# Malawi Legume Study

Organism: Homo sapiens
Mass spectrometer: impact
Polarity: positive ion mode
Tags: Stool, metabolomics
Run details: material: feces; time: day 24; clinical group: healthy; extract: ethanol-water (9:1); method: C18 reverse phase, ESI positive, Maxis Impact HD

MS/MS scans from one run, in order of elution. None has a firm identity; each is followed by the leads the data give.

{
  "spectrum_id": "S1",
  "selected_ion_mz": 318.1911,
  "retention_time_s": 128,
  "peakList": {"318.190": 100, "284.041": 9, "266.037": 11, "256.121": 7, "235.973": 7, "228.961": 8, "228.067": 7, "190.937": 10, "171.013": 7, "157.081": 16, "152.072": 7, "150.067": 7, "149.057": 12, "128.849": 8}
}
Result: The ion is C15H28NO6+. A better scan would help confirm this.

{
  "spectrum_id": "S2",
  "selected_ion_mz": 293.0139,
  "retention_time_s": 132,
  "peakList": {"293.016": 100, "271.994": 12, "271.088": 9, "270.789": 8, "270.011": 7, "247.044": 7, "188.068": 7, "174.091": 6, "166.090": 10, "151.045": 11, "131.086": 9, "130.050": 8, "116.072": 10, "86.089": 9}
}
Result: Ion formula probably C9H10N4NaO2S2+. A better scan would help confirm this.

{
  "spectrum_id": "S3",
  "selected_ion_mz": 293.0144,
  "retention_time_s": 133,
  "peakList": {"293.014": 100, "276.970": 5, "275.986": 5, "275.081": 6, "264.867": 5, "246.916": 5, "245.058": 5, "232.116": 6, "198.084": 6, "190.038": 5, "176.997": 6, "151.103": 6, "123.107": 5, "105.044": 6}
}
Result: Ion formula probably C9H10N4NaO2S2+. A better scan would help confirm this.

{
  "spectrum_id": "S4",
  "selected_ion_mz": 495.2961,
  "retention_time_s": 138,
  "peakList": {"495.296": [100, "precursor"], "493.280": 42, "391.877": 6, "376.239": [7, "C24H30N3O+"], "375.244": [14, "C25H31N2O+"], "349.260": [11, "C19H33N4O2+"], "293.031": 6, "275.174": [8, "C16H23N2O2+"], "265.009": 7, "243.083": 5, "229.204": 12, "214.192": [6, "C11H24N3O+"], "147.044": [49, "C9H7O2+"], "100.075": [6, "C5H10NO+"]}
}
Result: Likely formula C28H38N4O4 ([M+H]+, ion C28H39N4O4+). A better scan would help confirm this. Confidence 0.87.
Chance of each structure for C28H38N4O4 [M+H]+: O=C1CC(c2ccc(O)cc2)NCCCNCCCCN(C(=O)C=Cc2ccc(O)cc2)CCCN1 0.23; not listed 0.77

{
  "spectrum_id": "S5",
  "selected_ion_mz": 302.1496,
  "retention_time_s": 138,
  "peakList": {"302.151": [48, "precursor"], "286.125": 12, "285.121": [57, "C16H17N2O3+"], "280.999": 7, "271.161": 7, "241.043": 6, "172.078": 6, "159.091": [100, "C10H11N2+"], "159.066": 12, "144.077": [10, "C5H10N3O2+"], "132.081": [25, "C9H10N+"], "130.060": [7, "C4H8N3O2+"], "115.059": 8, "114.051": 7}
}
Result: [M+H]+ of C16H19N3O3; probably trp-pro, NC(Cc1c[nH]c2ccccc12)C(=O)N1CCCC1C(=O)O or a near isomer. Likely class: Carboxylic acids and derivatives. Confidence 0.74.
Chance of each structure for C16H19N3O3 [M+H]+: trp-pro, NC(Cc1c[nH]c2ccccc12)C(=O)N1CCCC1C(=O)O 0.45; not listed 0.55

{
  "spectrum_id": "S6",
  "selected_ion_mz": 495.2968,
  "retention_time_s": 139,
  "peakList": {"495.292": [100, "precursor"], "493.282": 71, "375.235": 12, "360.227": [15, "C20H30N3O3+"], "349.260": 11, "314.165": 10, "275.180": [23, "C21H23+"], "265.090": 26, "251.069": [11, "C16H11O3+"], "155.117": [22, "C8H15N2O+"], "147.044": [58, "C9H7O2+"], "129.144": 12, "129.101": 10, "112.114": 11}
}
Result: Likely formula C28H38N4O4 ([M+H]+, ion C28H39N4O4+). A better scan would help confirm this. Confidence 0.90.

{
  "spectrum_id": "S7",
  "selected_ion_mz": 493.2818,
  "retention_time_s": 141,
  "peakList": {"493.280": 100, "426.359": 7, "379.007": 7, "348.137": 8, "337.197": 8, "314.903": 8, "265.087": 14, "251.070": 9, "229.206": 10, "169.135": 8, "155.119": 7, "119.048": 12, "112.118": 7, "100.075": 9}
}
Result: Ion formula probably C28H37N4O4+. A better scan would help confirm this.

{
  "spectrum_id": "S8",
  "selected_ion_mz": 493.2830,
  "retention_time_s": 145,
  "peakList": {"493.280": [100, "precursor"], "464.252": [3, "C27H34N3O4+"], "348.158": [2, "C22H22NO3+"], "266.090": 5, "265.084": [17, "C17H13O3+"], "251.073": 6, "229.201": [4, "C11H25N4O+"], "223.075": [3, "C15H11O2+"], "214.198": 2, "202.086": [2, "C12H12NO2+"], "155.115": 2, "146.038": 2, "120.056": [3, "C6H6N3+"], "98.093": 2}
}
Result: Tentatively O=C1C2c3cc(ccc3OC2c2ccc(O)cc2)C2CC(O)=NCCCN1CCCCNCCCN2 or a related isomer (C28H36N4O4, [M+H]+). A better scan would help confirm this. Confidence 0.50.
Chance of each structure for C28H36N4O4 [M+H]+: O=C1C2c3cc(ccc3OC2c2ccc(O)cc2)C2CC(O)=NCCCN1CCCCNCCCN2 0.34; O=C1CC2NCCCNCCCCN(CCCN1)C(=O)C1c3c(cccc32)OC1c1ccc(O)cc1 0.10; O=C1CC2NCCCNCCCCN(CCCN1)C(=O)C=Cc1ccc(O)c(c1)Oc1ccc2cc1 0.05; not listed 0.51

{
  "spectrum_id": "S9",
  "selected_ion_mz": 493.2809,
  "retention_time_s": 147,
  "peakList": {"493.281": [100, "precursor"], "464.257": [6, "C27H34N3O4+"], "348.161": [1, "C22H22NO3+"], "266.090": 2, "265.087": [14, "C17H13O3+"], "251.070": [8, "C16H11O3+"], "240.174": [2, "C17H22N+"], "237.092": [1, "C16H13O2+"], "229.200": 3, "212.175": [2, "C11H22N3O+"], "155.119": [5, "C8H15N2O+"], "129.139": [2, "C7H17N2+"], "120.057": 2, "119.049": [3, "C8H7O+"]}
}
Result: Tentatively O=C1CC2NCCCNCCCCN(CCCN1)C(=O)C1c3c(cccc32)OC1c1ccc(O)cc1 or a related isomer (C28H36N4O4, [M+H]+). Confidence 0.51.
Chance of each structure for C28H36N4O4 [M+H]+: O=C1C2c3cc(ccc3OC2c2ccc(O)cc2)C2CC(O)=NCCCN1CCCCNCCCN2 0.27; O=C1CC2NCCCNCCCCN(CCCN1)C(=O)C=Cc1ccc(O)c(c1)Oc1ccc2cc1 0.15; O=C1CC2NCCCNCCCCN(CCCN1)C(=O)C1c3c(cccc32)OC1c1ccc(O)cc1 0.14; not listed 0.44

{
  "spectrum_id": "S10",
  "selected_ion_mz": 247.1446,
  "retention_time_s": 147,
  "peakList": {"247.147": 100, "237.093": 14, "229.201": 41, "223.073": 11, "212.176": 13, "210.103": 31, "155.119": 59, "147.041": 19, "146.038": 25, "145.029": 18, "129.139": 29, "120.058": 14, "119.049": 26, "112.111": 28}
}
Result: Low-mass fragments fit 155.119 C8H15N2O+, 112.111 C7H14N+.

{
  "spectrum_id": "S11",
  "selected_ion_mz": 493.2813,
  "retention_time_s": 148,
  "peakList": {"493.281": [100, "precursor"], "476.251": [2, "C28H34N3O4+"], "464.255": [4, "C27H34N3O4+"], "322.143": [2, "C20H20NO3+"], "266.089": 3, "265.086": [15, "C17H13O3+"], "251.072": [4, "C16H11O3+"], "240.170": [2, "C12H22N3O2+"], "229.202": [3, "C11H25N4O+"], "223.076": [1, "C15H11O2+"], "198.163": 1, "155.117": [7, "C8H15N2O+"], "120.055": [2, "C6H6N3+"], "119.047": 1}
}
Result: Tentatively O=C1CC2NCCCNCCCCN(CCCN1)C(=O)C1c3c(cccc32)OC1c1ccc(O)cc1 or a related isomer (C28H36N4O4, [M+H]+). Confidence 0.51.
Chance of each structure for C28H36N4O4 [M+H]+: O=C1C2c3cc(ccc3OC2c2ccc(O)cc2)C2CC(O)=NCCCN1CCCCNCCCN2 0.27; O=C1CC2NCCCNCCCCN(CCCN1)C(=O)C=Cc1ccc(O)c(c1)Oc1ccc2cc1 0.15; O=C1CC2NCCCNCCCCN(CCCN1)C(=O)C1c3c(cccc32)OC1c1ccc(O)cc1 0.14; not listed 0.44

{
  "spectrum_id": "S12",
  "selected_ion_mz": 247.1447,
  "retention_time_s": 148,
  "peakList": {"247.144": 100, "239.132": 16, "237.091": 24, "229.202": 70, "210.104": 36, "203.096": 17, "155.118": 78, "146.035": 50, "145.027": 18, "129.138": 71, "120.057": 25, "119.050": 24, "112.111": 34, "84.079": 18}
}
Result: Ion formula probably C14H19N2O2+. A better scan would help confirm this.

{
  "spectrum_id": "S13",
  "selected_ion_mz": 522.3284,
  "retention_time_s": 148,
  "peakList": {"522.332": [100, "precursor"], "520.266": 5, "472.205": 6, "409.250": [29, "C25H33N2O3+"], "407.184": 6, "313.193": 8, "312.191": [57, "C15H26N3O4+"], "308.216": [5, "C13H30N3O5+"], "308.194": 7, "274.048": 6, "215.140": [29, "C10H19N2O3+"], "211.143": [16, "C11H19N2O2+"], "183.149": [14, "C10H19N2O+"], "126.053": 7}
}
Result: Likely formula C26H43N5O6 ([M+H]+, ion C26H44N5O6+). Likely class: Polypeptides. A better scan would help confirm this. Confidence 0.93.
Chance of each structure for C26H43N5O6 [M+H]+: CCC(C)C(N)C(=O)N1CCCC1C(=O)N1CCCC1C(=O)N1CCCC1C(=O)NC(C(=O)O)C(C)C (in silico) 0.08; CC(C)CC(N)C(=O)N1CCCC1C(=O)N1CCCC1C(=O)N1CCCC1C(=O)NC(C(=O)O)C(C)C (in silico) 0.07; not listed 0.85

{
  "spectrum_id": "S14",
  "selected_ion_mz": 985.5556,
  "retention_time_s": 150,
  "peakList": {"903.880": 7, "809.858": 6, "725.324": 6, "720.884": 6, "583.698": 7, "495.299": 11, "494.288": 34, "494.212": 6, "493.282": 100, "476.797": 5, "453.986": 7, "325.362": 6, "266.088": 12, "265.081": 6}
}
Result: Ion formula probably C56H73N8O8+. Another ion of the same compound would help confirm this. Confidence 0.66.

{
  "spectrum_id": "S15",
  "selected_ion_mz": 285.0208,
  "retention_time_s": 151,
  "peakList": {"285.024": 43, "283.154": 5, "263.045": 5, "187.012": 7, "176.073": 5, "157.025": 13, "156.011": [100, "C6H6NO2S+"], "110.059": 6, "109.101": 5, "108.044": [11, "C6H6NO+"], "107.084": 5, "105.036": 7, "93.053": 13, "92.049": [14, "C6H6N+"]}
}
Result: Tentatively Sulfachloropyridazine, Nc1ccc(S(=O)(=O)Nc2ccc(Cl)nn2)cc1 (C10H9ClN4O2S, [M+H]+). Likely class: Benzene and substituted derivatives. Confidence 0.56.
Chance of each structure for C10H9ClN4O2S [M+H]+: Sulfachloropyridazine, Nc1ccc(S(=O)(=O)Nc2ccc(Cl)nn2)cc1 0.56; Sulfaclozine, Nc1ccc(S(=O)(=O)Nc2cncc(Cl)n2)cc1 0.36; not listed 0.08

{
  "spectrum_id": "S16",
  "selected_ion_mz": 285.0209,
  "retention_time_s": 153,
  "peakList": {"285.019": [41, "precursor"], "280.054": 2, "235.088": 2, "158.012": 4, "157.013": 6, "156.011": [100, "C6H6NO2S+"], "130.016": 2, "120.055": 2, "109.046": 3, "108.044": [10, "C6H6NO+"], "93.050": 3, "92.048": [9, "C6H6N+"], "85.030": 2}
}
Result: [M+H]+ of C10H9ClN4O2S, probably Sulfachloropyridazine, Nc1ccc(S(=O)(=O)Nc2ccc(Cl)nn2)cc1. Likely class: Benzene and substituted derivatives. Confidence 0.88.
Chance of each structure for C10H9ClN4O2S [M+H]+: Sulfachloropyridazine, Nc1ccc(S(=O)(=O)Nc2ccc(Cl)nn2)cc1 0.88; Sulfaclozine, Nc1ccc(S(=O)(=O)Nc2cncc(Cl)n2)cc1 0.04; not listed 0.08

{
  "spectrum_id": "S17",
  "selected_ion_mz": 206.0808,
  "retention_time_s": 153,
  "peakList": {"206.082": [100, "precursor"], "198.115": 8, "189.069": 16, "188.071": [91, "C11H10NO2+"], "161.079": 11, "160.075": [46, "C10H10NO+"], "146.060": [45, "C9H8NO+"], "145.052": 8, "144.083": 9, "132.081": [18, "C9H10N+"], "131.071": 21, "130.067": 58, "118.067": 18, "115.055": [10, "C9H7+"]}
}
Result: [M+H]+ of C11H11NO3, probably Indolelactic acid, O=C(O)C(O)Cc1c[nH]c2ccccc12. Likely class: Indoles and derivatives. Confidence 0.88.
Chance of each structure for C11H11NO3 [M+H]+: Indolelactic acid, O=C(O)C(O)Cc1c[nH]c2ccccc12 0.88; not listed 0.12

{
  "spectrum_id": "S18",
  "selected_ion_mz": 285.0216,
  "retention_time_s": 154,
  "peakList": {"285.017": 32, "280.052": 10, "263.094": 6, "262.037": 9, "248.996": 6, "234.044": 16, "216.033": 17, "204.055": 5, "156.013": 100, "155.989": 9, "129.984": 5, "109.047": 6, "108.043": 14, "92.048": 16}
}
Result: The ion is C10H10ClN4O2S+.

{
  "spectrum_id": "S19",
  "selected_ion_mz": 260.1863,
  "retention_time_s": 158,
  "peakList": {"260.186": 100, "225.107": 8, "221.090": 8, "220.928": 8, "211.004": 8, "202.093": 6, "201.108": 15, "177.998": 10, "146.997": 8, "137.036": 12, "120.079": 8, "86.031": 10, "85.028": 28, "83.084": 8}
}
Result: The ion is C13H26NO4+.

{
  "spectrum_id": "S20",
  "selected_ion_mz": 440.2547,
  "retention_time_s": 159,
  "peakList": {"440.254": [100, "precursor"], "438.240": 15, "394.793": 3, "295.220": 6, "294.218": 26, "278.200": 5, "277.190": [6, "C16H25N2O2+"], "223.148": [4, "C17H19+"], "207.122": 12, "206.119": 35, "204.100": 3, "148.048": 8, "147.044": [28, "C9H7O2+"], "119.049": [6, "C8H7O+"]}
}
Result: Likely formula C25H33N3O4 ([M+H]+, ion C25H34N3O4+). Likely class: Cinnamic acids and derivatives. Confidence 0.94.
Chance of each structure for C25H33N3O4 [M+H]+: NCCCCN(CCCNC(=O)CCc1ccc(O)cc1)C(=O)C=Cc1ccc(O)cc1 (in silico) 0.13; O=C(C=Cc1ccc(O)cc1)NCCCCNCCCNC(=O)CCc1ccc(O)cc1 (in silico) 0.09; not listed 0.78

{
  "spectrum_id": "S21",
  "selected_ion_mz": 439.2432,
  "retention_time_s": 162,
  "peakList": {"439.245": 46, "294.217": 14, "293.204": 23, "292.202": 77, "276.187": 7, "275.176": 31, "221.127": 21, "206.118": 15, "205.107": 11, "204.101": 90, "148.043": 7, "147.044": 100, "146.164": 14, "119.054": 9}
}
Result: Candidate ion formulas, none certain: C22H35N2O7+ (83% of fragment height).

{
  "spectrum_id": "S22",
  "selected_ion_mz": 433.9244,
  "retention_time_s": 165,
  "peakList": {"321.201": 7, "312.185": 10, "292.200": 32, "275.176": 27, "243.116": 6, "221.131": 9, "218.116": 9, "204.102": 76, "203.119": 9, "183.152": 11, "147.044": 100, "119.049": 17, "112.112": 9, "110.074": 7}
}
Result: Low-mass fragments fit 112.112 C7H14N+.

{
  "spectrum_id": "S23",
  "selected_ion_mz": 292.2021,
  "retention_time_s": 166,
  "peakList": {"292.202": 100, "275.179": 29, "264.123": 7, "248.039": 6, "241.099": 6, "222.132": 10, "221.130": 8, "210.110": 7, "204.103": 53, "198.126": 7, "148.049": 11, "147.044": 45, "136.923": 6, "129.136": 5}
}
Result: Ion formula probably C16H26N3O2+. May be an in-source fragment.

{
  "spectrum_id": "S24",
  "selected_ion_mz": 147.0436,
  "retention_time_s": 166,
  "peakList": {"147.043": [100, "precursor"], "130.087": 4, "130.002": 3, "124.018": 10, "119.955": 4, "119.048": [39, "C8H7O+"], "91.049": 3, "90.948": 3}
}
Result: The ion is C9H7O2+. A better scan would help confirm this. Confidence 0.93.

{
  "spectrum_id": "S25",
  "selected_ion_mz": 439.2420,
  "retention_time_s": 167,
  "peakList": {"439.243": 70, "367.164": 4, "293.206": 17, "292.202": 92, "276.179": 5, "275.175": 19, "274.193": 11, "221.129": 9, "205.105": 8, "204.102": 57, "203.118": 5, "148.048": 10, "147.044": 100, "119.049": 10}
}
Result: [M+H]+ of C25H31N3O4; probably Dicoumaroyl Spermidine, O=C(C=Cc1ccc(O)cc1)NCCCCNCCCNC(=O)C=Cc1ccc(O)cc1 or a near isomer. What was isolated is the M+1 isotope of that ion. Confidence 0.75.

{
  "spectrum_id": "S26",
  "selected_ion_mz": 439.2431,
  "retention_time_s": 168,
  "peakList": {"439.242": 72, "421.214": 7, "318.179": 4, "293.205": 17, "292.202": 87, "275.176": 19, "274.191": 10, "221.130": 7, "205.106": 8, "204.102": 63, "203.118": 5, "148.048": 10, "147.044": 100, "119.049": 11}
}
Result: [M+H]+ of C25H31N3O4; probably Dicoumaroyl Spermidine, O=C(C=Cc1ccc(O)cc1)NCCCCNCCCNC(=O)C=Cc1ccc(O)cc1 or a near isomer. What was isolated is the M+1 isotope of that ion. Confidence 0.75.

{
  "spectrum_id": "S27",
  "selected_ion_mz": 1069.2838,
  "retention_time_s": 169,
  "peakList": {"1069.278": [39, "precursor"], "974.171": 9, "923.466": 8, "832.334": 8, "751.475": 8, "665.552": 9, "504.121": 8, "492.333": 9, "463.123": [26, "C22H23O11+"], "303.074": 17, "302.074": 42, "301.069": [100, "C16H13O6+"], "186.077": 9, "177.057": 8}
}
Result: Likely formula C50H53O26 ([M]+, ion C50H53O26+). Likely class: Flavonoids. Confidence 0.74.
Chance of each structure for C50H53O26 [M]+: COc1cc(-c2[o+]c3cc(O)cc(OC4OC(CO)C(O)C(O)C4O)c3cc2OC2OC(COC(=O)C=Cc3ccc(O)c(O)c3)C(O)C(O)C2OC2OC(COC(=O)c3ccc(O)cc3)C(O)C(O)C2O)ccc1O 0.15; COc1cc(-c2[o+]c3cc(O)cc(OC4OC(CO)C(O)C(O)C4O)c3cc2OC2OC(COC(=O)c3ccc(O)cc3)C(O)C(O)C2OC2OC(COC(=O)C=Cc3ccc(O)c(O)c3)C(O)C(O)C2O)ccc1O 0.04; not listed 0.81

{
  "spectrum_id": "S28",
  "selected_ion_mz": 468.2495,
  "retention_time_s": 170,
  "peakList": {"468.250": [100, "precursor"], "322.216": [12, "C22H28NO+"], "305.184": [4, "C17H25N2O3+"], "304.209": 6, "293.202": [4, "C20H25N2+"], "292.204": 19, "275.177": [4, "C21H23+"], "235.115": 3, "234.111": [15, "C13H16NO3+"], "204.104": 14, "178.059": 3, "177.055": [29, "C10H9O3+"], "147.044": [16, "C9H7O2+"], "145.028": [10, "C9H5O2+"]}
}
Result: Tentatively COc1cc(C=CC(=O)NCCCCNCCCNC(=O)C=Cc2ccc(O)cc2)ccc1O or a related isomer (C26H33N3O5, [M+H]+). Confidence 0.52.
Chance of each structure for C26H33N3O5 [M+H]+: COc1cc(C=CC(=O)NCCCCNCCCNC(=O)C=Cc2ccc(O)cc2)ccc1O 0.06; COc1cc(C=CC(=O)NCCCNCCCCNC(=O)C=Cc2ccc(O)cc2)ccc1O 0.05; COc1cc(C=CC(=O)N(CCCCN)CCCNC(=O)C=Cc2ccc(O)cc2)ccc1O 0.04; COc1cc(C=CC(=O)N(CCCN)CCCCNC(=O)C=Cc2ccc(O)cc2)ccc1O 0.04; COc1cc(C=CC(=O)NCCCN(CCCCN)C(=O)C=Cc2ccc(O)cc2)ccc1O 0.03; not listed 0.78

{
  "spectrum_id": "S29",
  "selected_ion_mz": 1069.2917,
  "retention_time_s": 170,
  "peakList": {"1069.289": [28, "precursor"], "943.391": 11, "908.244": 12, "870.119": 10, "713.315": 11, "485.691": 11, "480.810": 11, "463.125": 23, "459.432": 11, "458.200": 11, "365.238": 10, "302.074": 41, "301.071": [100, "C16H13O6+"], "286.046": 14}
}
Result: The ion is C50H53O26+. A better scan would help confirm this. Confidence 0.93.
Chance of each structure for C50H53O26 [M]+: COc1cc(-c2[o+]c3cc(O)cc(OC4OC(CO)C(O)C(O)C4O)c3cc2OC2OC(COC(=O)C=Cc3ccc(O)c(O)c3)C(O)C(O)C2OC2OC(COC(=O)c3ccc(O)cc3)C(O)C(O)C2O)ccc1O 0.12; COc1cc(-c2[o+]c3cc(O)cc(OC4OC(CO)C(O)C(O)C4O)c3cc2OC2OC(COC(=O)c3ccc(O)cc3)C(O)C(O)C2OC2OC(COC(=O)C=Cc3ccc(O)c(O)c3)C(O)C(O)C2O)ccc1O 0.03; not listed 0.85
